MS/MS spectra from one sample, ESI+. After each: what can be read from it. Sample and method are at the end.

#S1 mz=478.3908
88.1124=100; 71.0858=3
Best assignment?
Best ion formula, uncertain: C29H52NO4+. (p = 0.89). RT = 9.7 min Collision energy 30.
Peak assignments: m/z 88.1124 C5H14N+

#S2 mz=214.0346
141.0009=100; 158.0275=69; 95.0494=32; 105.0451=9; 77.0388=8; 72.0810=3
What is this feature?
No confident match or formula. The spectrum may be mixed. RT = 10.0 min Collision energy 30.

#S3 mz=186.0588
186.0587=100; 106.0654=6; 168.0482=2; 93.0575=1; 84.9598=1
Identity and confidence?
Best ion formula, uncertain: C8H12NO2S+. This spectrum alone may not be enough to confirm it. (p = 0.74). RT = 9.8 min Collision energy 30.
Peak assignments: m/z 93.0575 C6H7N+• | m/z 106.0654 C7H8N+ (CH4O2S lost) | m/z 168.0482 C8H10NOS+ (H2O lost) | m/z 186.0587 precursor

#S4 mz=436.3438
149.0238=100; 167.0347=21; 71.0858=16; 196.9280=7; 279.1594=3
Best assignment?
C26H46NO4+; most likely C26H42O4 as [M+NH4]+. No structure assigned. (p = 0.93). RT = 9.7 min Collision energy 30.
Ranked candidates for C26H42O4 [M+NH4]+: Dinonyl phthalate, CCCCCCCCCOC(=O)c1ccccc1C(=O)OCCCCCCCCC, p=0.11 | Octyl decyl phthalate, CCCCCCCCCCOC(=O)c1ccccc1C(=O)OCCCCCCCC, p=0.05 | 1-O-heptyl 2-O-undecyl benzene-1,2-dicarboxylate, CCCCCCCCCCCOC(=O)c1ccccc1C(=O)OCCCCCCC, p=0.04 | bis(2-ethylheptyl) benzene-1,2-dicarboxylate, CCCCCC(CC)COC(=O)c1ccccc1C(=O)OCC(CC)CCCCC, p=0.03 | not listed, p=0.77
Peak assignments: m/z 71.0858 C5H11+ | m/z 149.0238 C8H5O3+ | m/z 167.0347 C8H7O4+

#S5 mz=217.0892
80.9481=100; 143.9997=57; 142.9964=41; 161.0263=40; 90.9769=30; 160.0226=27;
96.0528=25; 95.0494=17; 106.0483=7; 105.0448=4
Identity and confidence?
Precursor loses C4H8 to 161.0263. Small ions: 95.0494 C6H7O+. RT = 9.9 min Collision energy 30.

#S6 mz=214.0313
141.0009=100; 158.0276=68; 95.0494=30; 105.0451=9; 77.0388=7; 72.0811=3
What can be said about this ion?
No annotation. The spectrum may be mixed. RT = 9.7 min Collision energy 30.

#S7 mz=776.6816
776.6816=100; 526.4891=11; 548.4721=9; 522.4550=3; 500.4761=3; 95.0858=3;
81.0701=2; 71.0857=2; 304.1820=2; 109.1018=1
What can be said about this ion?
Small ions: 109.1018 C8H13+, 95.0858 C7H11+, 81.0701 C6H9+, 71.0857 C5H11+. RT = 9.6 min Collision energy 30.

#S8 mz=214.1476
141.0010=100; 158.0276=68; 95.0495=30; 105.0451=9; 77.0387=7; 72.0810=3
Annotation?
Unknown. The spectrum may be mixed. RT = 9.8 min Collision energy 30.

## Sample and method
Sample origin: Homo sapiens
Instrument: Thermo Q Exactive Plus Orbitrap
Study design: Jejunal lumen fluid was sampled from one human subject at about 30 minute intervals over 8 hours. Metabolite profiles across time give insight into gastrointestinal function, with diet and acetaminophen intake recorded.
Sample metadata: material: jejunum lumen supernatant; method: CSH, positive mode; time: time point 17; factor: Time point 17
Title: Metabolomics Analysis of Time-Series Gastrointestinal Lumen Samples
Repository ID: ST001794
